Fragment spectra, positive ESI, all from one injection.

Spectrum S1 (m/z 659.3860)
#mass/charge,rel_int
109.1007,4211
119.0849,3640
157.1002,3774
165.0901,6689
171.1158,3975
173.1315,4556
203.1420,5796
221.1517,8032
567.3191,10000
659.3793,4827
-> Low-mass fragments fit 173.1315 C13H17+, 171.1158 C13H15+, 157.1002 C12H13+, 119.0849 C9H11+, 109.1007 C8H13+. Retention time: 588 s.

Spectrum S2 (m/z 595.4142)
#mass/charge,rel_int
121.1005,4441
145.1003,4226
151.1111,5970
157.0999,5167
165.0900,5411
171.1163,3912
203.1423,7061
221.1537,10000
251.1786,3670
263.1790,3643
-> Low-mass fragments fit 171.1163 C13H15+, 157.0999 C12H13+, 151.1111 C10H15O+, 145.1003 C11H13+, 121.1005 C9H13+. Retention time: 588 s.

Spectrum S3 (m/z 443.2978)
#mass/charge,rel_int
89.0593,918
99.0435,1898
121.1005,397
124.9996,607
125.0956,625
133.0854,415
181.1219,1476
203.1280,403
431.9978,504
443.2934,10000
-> Best ion formula, uncertain: C22H44NaO7+. This scan alone may not settle the call. Retention time: 590 s.
Chance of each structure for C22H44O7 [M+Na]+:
- 3,6,9,12,15-Pentaoxaheptacosanoicacid, CCCCCCCCCCCCOCCOCCOCCOCCOCC(=O)O, p=33%
- none of these, p=67%
Peak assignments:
- 89.0593 = C4H9O2+
- 99.0435 = C5H7O2+
- 121.1005 = C9H13+
- 125.0956 = C8H13O+
- 133.0854 = C6H13O3+
- 181.1219 = C11H17O2+
- 443.2934 = C22H44NaO7+ precursor

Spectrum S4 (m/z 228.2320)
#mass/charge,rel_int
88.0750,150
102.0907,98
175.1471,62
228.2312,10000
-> C14H30NO+; most likely C14H29NO as [M+H]+. No structure assigned. Retention time: 591 s.
Chance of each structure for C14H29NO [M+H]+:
- Tetradecanamide, CCCCCCCCCCCCCC(N)=O, p=41%
- N-decylbutanamide, CCCCCCCCCCNC(=O)CCC, p=6%
- CC(=O)NCCCCCCCCCC(C)C (in silico), p=4%
- none of these, p=49%
Peak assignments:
- 88.0750 = C4H10NO+
- 102.0907 = C5H12NO+
- 228.2312 = C14H30NO+ precursor

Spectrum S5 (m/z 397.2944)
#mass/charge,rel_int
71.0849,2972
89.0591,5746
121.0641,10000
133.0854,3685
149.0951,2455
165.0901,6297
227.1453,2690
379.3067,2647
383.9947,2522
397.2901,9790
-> [M+H]+ of C23H40O5; a weak lead is nonoxynol 4, CCCCCCCCCc1ccc(OCCOCCOCCOCCO)cc1 or something close to it. Class: Phenol ethers. Retention time: 599 s.
Chance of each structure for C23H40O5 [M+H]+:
- nonoxynol 4, CCCCCCCCCc1ccc(OCCOCCOCCOCCO)cc1, p=34%
- CCCCCCC(C)(C)c1ccc(OCCOCCOCCOCCO)cc1, p=10%
- none of these, p=56%
Peak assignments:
- 71.0849 = C5H11+
- 121.0641 = C8H9O+
- 149.0951 = C10H13O+
- 165.0901 = C10H13O2+
- 397.2901 = C23H41O5+ precursor

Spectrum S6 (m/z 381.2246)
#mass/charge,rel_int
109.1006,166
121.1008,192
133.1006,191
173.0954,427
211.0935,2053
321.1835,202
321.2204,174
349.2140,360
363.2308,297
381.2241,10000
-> Best ion formula, uncertain: C19H34NaO6+. This scan alone may not settle the call. Retention time: 599 s.
Peak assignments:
- 109.1006 = C8H13+
- 121.1008 = C9H13+
- 133.1006 = C10H13+
- 173.0954 = C12H13O+
- 211.0935 = C9H16NaO4+
- 381.2241 = C19H34NaO6+ precursor

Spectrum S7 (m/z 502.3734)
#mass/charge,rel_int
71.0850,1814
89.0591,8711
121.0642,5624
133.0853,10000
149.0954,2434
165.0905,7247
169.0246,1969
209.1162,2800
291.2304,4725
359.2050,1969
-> [M+NH4]+ of C27H48O7; a weak lead is CCCCCCCCCc1ccc(OCCOCCOCCOCCOCCOCCO)cc1 or something close to it. Class: Benzene and substituted derivatives. Retention time: 600 s.
Chance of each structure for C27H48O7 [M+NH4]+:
- CCCCCCC(C)(C)c1ccc(OCCOCCOCCOCCOCCOCCO)cc1, p=21%
- CCCCCCCCCc1ccc(OCCOCCOCCOCCOCCOCCO)cc1, p=14%
- none of these, p=65%
Peak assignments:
- 71.0850 = C5H11+
- 121.0642 = C8H9O+
- 149.0954 = C10H13O+
- 165.0905 = C10H13O2+
- 209.1162 = C12H17O3+
- 359.2050 = C18H31O7+

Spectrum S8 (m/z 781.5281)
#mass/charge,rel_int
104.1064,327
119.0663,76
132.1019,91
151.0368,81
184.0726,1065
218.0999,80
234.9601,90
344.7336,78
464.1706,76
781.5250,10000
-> Low-mass fragments fit 104.1064 C5H14NO+. Retention time: 601 s.

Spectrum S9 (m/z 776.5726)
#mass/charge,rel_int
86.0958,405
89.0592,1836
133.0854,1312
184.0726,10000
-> Low-mass fragments fit 133.0854 C6H13O3+, 89.0592 C4H9O2+. Retention time: 602 s.

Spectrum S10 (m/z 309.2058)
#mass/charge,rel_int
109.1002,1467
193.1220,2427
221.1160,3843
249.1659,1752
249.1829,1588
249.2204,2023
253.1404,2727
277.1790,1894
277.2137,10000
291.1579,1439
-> Composition C18H29O4+; not identified further. Retention time: 602 s.

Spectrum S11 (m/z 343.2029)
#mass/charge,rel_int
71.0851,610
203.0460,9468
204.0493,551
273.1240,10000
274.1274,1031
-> C18H32O4P+; most likely C18H31O4P as [M+H]+. No structure assigned. Class: Organic phosphoric acids and derivatives. Retention time: 604 s.
Chance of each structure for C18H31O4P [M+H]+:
- CCC(C)(C)c1ccc(OP(=O)(OC)OC)c(C(C)(C)CC)c1 (in silico), p=20%
- none of these, p=80%
Peak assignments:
- 71.0851 = C5H11+
- 203.0460 = C8H12O4P+
- 273.1240 = C13H22O4P+ (C5H10 lost)

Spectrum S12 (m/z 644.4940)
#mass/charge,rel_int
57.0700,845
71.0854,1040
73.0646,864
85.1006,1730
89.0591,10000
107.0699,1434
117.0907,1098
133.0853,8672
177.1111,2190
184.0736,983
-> [M+NH4]+ of C32H66O11; a weak lead is CCCCCCCCCCCCOCCOCCOCCOCCOCCOCCOCCOCCOCCOCCO or something close to it. Class: Organooxygen compounds. Retention time: 606 s.
Chance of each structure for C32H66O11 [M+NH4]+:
- CCCCCCCCCCCCOCCOCCOCCOCCOCCOCCOCCOCCOCCOCCO, p=51%
- none of these, p=49%
Peak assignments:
- 57.0700 = C4H9+
- 71.0854 = C5H11+
- 73.0646 = C4H9O+
- 85.1006 = C6H13+
- 89.0591 = C4H9O2+
- 107.0699 = C4H11O3+
- 117.0907 = C6H13O2+
- 133.0853 = C6H13O3+
- 177.1111 = C8H17O4+

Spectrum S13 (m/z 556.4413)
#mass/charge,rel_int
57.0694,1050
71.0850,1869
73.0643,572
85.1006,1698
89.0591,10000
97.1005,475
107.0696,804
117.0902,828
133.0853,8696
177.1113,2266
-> [M+NH4]+ of C28H58O9; a weak lead is Octaethylene glycol monododecyl ether, CCCCCCCCCCCCOCCOCCOCCOCCOCCOCCOCCOCCO or something close to it. Class: Organooxygen compounds. Retention time: 607 s.
Chance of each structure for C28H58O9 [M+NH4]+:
- Octaethylene glycol monododecyl ether, CCCCCCCCCCCCOCCOCCOCCOCCOCCOCCOCCOCCO, p=57%
- none of these, p=43%
Peak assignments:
- 57.0694 = C4H9+
- 71.0850 = C5H11+
- 73.0643 = C4H9O+
- 85.1006 = C6H13+
- 89.0591 = C4H9O2+
- 97.1005 = C7H13+
- 107.0696 = C4H11O3+
- 117.0902 = C6H13O2+
- 133.0853 = C6H13O3+
- 177.1113 = C8H17O4+

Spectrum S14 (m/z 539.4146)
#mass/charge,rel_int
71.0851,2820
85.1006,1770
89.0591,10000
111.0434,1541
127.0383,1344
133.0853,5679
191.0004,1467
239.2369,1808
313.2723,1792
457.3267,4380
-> C28H59O9+; most likely C28H58O9 as [M+H]+. No structure assigned. Class: Organooxygen compounds. Retention time: 607 s.
Chance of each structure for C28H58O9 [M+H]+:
- Octaethylene glycol monododecyl ether, CCCCCCCCCCCCOCCOCCOCCOCCOCCOCCOCCOCCO, p=47%
- CCCCCCCCCCCCC(O)COCCOCCOCCOCCOCCOCCOCCO, p=3%
- none of these, p=50%
Peak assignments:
- 71.0851 = C5H11+
- 85.1006 = C6H13+
- 89.0591 = C4H9O2+
- 111.0434 = C6H7O2+
- 127.0383 = C6H7O3+
- 133.0853 = C6H13O3+

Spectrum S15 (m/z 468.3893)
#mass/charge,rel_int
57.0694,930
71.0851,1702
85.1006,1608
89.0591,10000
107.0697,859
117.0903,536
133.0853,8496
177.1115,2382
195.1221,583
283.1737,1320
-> [M+NH4]+ of C24H50O7; a weak lead is Hexaethylene glycol monododecyl ether, CCCCCCCCCCCCOCCOCCOCCOCCOCCOCCO or something close to it. Class: Organooxygen compounds. Retention time: 609 s.
Chance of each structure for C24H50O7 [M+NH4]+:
- Hexaethylene glycol monododecyl ether, CCCCCCCCCCCCOCCOCCOCCOCCOCCOCCO, p=57%
- none of these, p=43%
Peak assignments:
- 57.0694 = C4H9+
- 71.0851 = C5H11+
- 85.1006 = C6H13+
- 107.0697 = C4H11O3+
- 117.0903 = C6H13O2+
- 195.1221 = C8H19O5+
- 283.1737 = C12H27O7+

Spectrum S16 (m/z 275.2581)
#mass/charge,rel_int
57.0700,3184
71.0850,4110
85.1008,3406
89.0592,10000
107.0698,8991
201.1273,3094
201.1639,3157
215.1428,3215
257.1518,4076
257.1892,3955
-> C16H35O3+; most likely C16H34O3 as [M+H]+. No structure assigned. Retention time: 612 s.

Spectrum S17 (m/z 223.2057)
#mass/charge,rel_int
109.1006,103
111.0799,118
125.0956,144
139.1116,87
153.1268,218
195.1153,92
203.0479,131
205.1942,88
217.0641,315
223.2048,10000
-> C15H27O+; most likely C15H26O as [M+H]+. No structure assigned. Retention time: 613 s.
Peak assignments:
- 109.1006 = C8H13+
- 111.0799 = C7H11O+
- 125.0956 = C8H13O+ (C7H14 lost)
- 139.1116 = C9H15O+ (C6H12 lost)
- 153.1268 = C10H17O+ (C5H10 lost)
- 205.1942 = C15H25+ (H2O lost)
- 223.2048 = C15H27O+ precursor

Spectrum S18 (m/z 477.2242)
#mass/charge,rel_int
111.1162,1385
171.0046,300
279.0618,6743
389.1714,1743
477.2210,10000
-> [M+Na]+ of C27H34O6; a weak lead is CC(C)C(=O)OCC(C)(C)C(OC(=O)c1ccccc1C(=O)OCc1ccccc1)C(C)C or something close to it. Class: Benzene and substituted derivatives. Retention time: 625 s.
Chance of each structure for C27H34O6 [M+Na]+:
- CC(C)C(=O)OCC(C)(C)C(OC(=O)c1ccccc1C(=O)OCc1ccccc1)C(C)C, p=54%
- CCCC(=O)OCC(C)(C)C(OC(=O)c1ccccc1C(=O)OCc1ccccc1)C(C)C, p=8%
- CC(C)C(=O)OC(C(C)C)C(C)(C)COC(=O)c1ccccc1C(=O)OCc1ccccc1 (in silico), p=3%
- none of these, p=35%
Peak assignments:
- 111.1162 = C8H15+
- 279.0618 = C15H12NaO4+
- 389.1714 = C23H26NaO4+ (C4H8O2 lost)
- 477.2210 = C27H34NaO6+ precursor

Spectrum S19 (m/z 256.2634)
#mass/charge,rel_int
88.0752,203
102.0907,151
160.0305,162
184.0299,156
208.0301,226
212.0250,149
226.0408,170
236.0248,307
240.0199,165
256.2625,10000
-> Composition C16H34NO+; not identified further. This scan alone may not settle the call. Retention time: 630 s.

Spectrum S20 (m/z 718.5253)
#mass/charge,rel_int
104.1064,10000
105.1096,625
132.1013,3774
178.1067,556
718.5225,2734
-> Best ion formula, uncertain: C42H72NO8+. Retention time: 630 s.
Peak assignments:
- 104.1064 = C5H14NO+
- 132.1013 = C6H14NO2+
- 178.1067 = C7H16NO4+
- 718.5225 = C42H72NO8+ precursor

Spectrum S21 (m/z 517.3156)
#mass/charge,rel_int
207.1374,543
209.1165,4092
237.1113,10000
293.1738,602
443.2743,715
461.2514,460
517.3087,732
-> C30H45O7+; most likely C30H44O7 as [M+H]+. No structure assigned. Retention time: 631 s.
Peak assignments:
- 207.1374 = C13H19O2+
- 209.1165 = C12H17O3+
- 237.1113 = C13H17O4+
- 293.1738 = C17H25O4+
- 461.2514 = C26H37O7+ (C4H8 lost)
- 517.3087 = C30H45O7+ precursor

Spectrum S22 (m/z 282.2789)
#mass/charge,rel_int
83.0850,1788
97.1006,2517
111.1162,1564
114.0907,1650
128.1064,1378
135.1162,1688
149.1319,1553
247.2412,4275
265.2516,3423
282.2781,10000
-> Tentatively the lipid FA 18:1 amide (C18H35NO, [M+H]+). Retention time: 633 s.
Peak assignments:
- 83.0850 = C6H11+
- 97.1006 = C7H13+
- 111.1162 = C8H15+
- 114.0907 = C6H12NO+
- 128.1064 = C7H14NO+
- 135.1162 = C10H15+
- 149.1319 = C11H17+
- 247.2412 = C18H31+ (H2O + NH3 lost)
- 265.2516 = C18H33O+ (NH3 lost)
- 282.2781 = C18H36NO+ precursor

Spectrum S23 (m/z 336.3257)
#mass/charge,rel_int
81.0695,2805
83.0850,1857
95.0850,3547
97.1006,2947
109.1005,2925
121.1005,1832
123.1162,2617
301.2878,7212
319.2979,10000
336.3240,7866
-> Tentatively the lipid FA 22:2 amide (C22H41NO, [M+H]+). Retention time: 633 s.
Peak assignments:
- 81.0695 = C6H9+
- 83.0850 = C6H11+
- 95.0850 = C7H11+
- 97.1006 = C7H13+
- 109.1005 = C8H13+
- 121.1005 = C9H13+
- 123.1162 = C9H15+
- 301.2878 = C22H37+ (H2O + NH3 lost)
- 319.2979 = C22H39O+ (NH3 lost)
- 336.3240 = C22H42NO+ precursor

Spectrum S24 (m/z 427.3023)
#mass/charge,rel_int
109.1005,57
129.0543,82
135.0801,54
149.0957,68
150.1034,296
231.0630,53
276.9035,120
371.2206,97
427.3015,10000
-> [M+Na]+ of C22H44O6; a weak lead is methyl 2-[2-[2-(2-tridecoxyethoxy)ethoxy]ethoxy]acetate, CCCCCCCCCCCCCOCCOCCOCCOCC(=O)OC or something close to it. This ion alone may not settle the call. Retention time: 637 s.
Peak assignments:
- 109.1005 = C8H13+
- 129.0543 = C6H9O3+
- 135.0801 = C9H11O+
- 149.0957 = C10H13O+
- 150.1034 = C10H14O+•
- 427.3015 = C22H44NaO6+ precursor

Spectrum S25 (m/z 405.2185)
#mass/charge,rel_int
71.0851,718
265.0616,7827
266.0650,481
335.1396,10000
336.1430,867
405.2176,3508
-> C23H34O4P+; most likely C23H33O4P as [M+H]+. No structure assigned. Class: Organic phosphoric acids and derivatives. Retention time: 638 s.
Chance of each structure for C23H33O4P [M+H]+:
- CCC(C)(C)c1ccc(OP(=O)(OC)Oc2ccc(C(C)(C)CC)cc2)cc1 (in silico), p=17%
- none of these, p=83%
Peak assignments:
- 71.0851 = C5H11+
- 265.0616 = C13H14O4P+
- 335.1396 = C18H24O4P+ (C5H10 lost)
- 405.2176 = C23H34O4P+ precursor

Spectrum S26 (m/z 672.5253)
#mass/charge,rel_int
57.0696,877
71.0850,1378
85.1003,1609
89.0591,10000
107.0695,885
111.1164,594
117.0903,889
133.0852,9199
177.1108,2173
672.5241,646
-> [M+NH4]+ of C34H70O11; a weak lead is CCCCCCCCCCCCCCOCCOCCOCCOCCOCCOCCOCCOCCOCCOCCO or something close to it. Class: Organooxygen compounds. Retention time: 638 s.
Chance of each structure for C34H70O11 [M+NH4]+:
- CCCCCCCCCCCCCCOCCOCCOCCOCCOCCOCCOCCOCCOCCOCCO, p=38%
- CCCCCCCCOCCOCCOCCOCCOCCOCCOCCOCCOCCOCCOCCCCCC, p=11%
- CCCCCCCOCCOCCOCCOCCOCCOCCOCCOCCOCCOCCOCCCCCCC, p=3%
- none of these, p=48%
Peak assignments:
- 57.0696 = C4H9+
- 71.0850 = C5H11+
- 85.1003 = C6H13+
- 89.0591 = C4H9O2+
- 107.0695 = C4H11O3+
- 111.1164 = C8H15+
- 117.0903 = C6H13O2+
- 133.0852 = C6H13O3+
- 177.1108 = C8H17O4+
- 672.5241 = C34H74NO11+ precursor

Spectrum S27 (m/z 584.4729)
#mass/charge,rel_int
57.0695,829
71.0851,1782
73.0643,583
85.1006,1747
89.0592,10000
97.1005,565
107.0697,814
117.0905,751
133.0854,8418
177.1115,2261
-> [M+NH4]+ of C30H62O9; a weak lead is CCCCCCCCCCCCCCOCCOCCOCCOCCOCCOCCOCCOCCO or something close to it. Class: Organooxygen compounds. Retention time: 639 s.
Chance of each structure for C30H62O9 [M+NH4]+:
- CCCCCCCCCCCCCCOCCOCCOCCOCCOCCOCCOCCOCCO, p=43%
- none of these, p=57%
Peak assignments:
- 57.0695 = C4H9+
- 71.0851 = C5H11+
- 73.0643 = C4H9O+
- 85.1006 = C6H13+
- 89.0592 = C4H9O2+
- 97.1005 = C7H13+
- 107.0697 = C4H11O3+
- 117.0905 = C6H13O2+
- 133.0854 = C6H13O3+
- 177.1115 = C8H17O4+

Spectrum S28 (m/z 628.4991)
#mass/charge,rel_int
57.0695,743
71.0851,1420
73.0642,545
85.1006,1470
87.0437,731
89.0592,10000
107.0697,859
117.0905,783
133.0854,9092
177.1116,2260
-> C32H70NO10+; most likely C32H66O10 as [M+NH4]+. No structure assigned. Class: Organooxygen compounds. Retention time: 640 s.
Chance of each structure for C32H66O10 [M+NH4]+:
- CCCCCCCCCCCCCCOCCOCCOCCOCCOCCOCCOCCOCCOCCO, p=30%
- none of these, p=70%
Peak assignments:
- 57.0695 = C4H9+
- 71.0851 = C5H11+
- 73.0642 = C4H9O+
- 85.1006 = C6H13+
- 87.0437 = C4H7O2+
- 89.0592 = C4H9O2+
- 107.0697 = C4H11O3+
- 117.0905 = C6H13O2+
- 133.0854 = C6H13O3+
- 177.1116 = C8H17O4+

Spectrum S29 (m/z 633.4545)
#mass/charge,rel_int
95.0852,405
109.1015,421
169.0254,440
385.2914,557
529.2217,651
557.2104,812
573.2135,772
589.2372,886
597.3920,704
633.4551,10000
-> Composition C32H66NaO10+; not identified further. This ion alone may not settle the call. Retention time: 640 s.

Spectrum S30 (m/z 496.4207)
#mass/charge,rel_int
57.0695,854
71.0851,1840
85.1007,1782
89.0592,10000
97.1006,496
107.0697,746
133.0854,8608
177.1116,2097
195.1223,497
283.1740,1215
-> [M+NH4]+ of C26H54O7; a weak lead is 3,6,9,12,15,18-Hexaoxadotriacontan-1-ol, CCCCCCCCCCCCCCOCCOCCOCCOCCOCCOCCO or something close to it. Class: Organooxygen compounds. Retention time: 642 s.
Chance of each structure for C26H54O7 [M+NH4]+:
- 3,6,9,12,15,18-Hexaoxadotriacontan-1-ol, CCCCCCCCCCCCCCOCCOCCOCCOCCOCCOCCO, p=35%
- none of these, p=65%
Peak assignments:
- 57.0695 = C4H9+
- 71.0851 = C5H11+
- 85.1007 = C6H13+
- 97.1006 = C7H13+
- 107.0697 = C4H11O3+
- 195.1223 = C8H19O5+
- 283.1740 = C12H27O7+

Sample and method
Source given for the study: environmental samples
Instrument: LTQ Orbitrap Elite
Run details: extract: PPL solid-phase extraction; site: Imperial Beach; latitude and longitude as deposited: 32.58 N, 117.13 W; method: LC-MS/MS positive mode, LTQ Orbitrap Elite; setting: surf zone; material: seawater or river water
Data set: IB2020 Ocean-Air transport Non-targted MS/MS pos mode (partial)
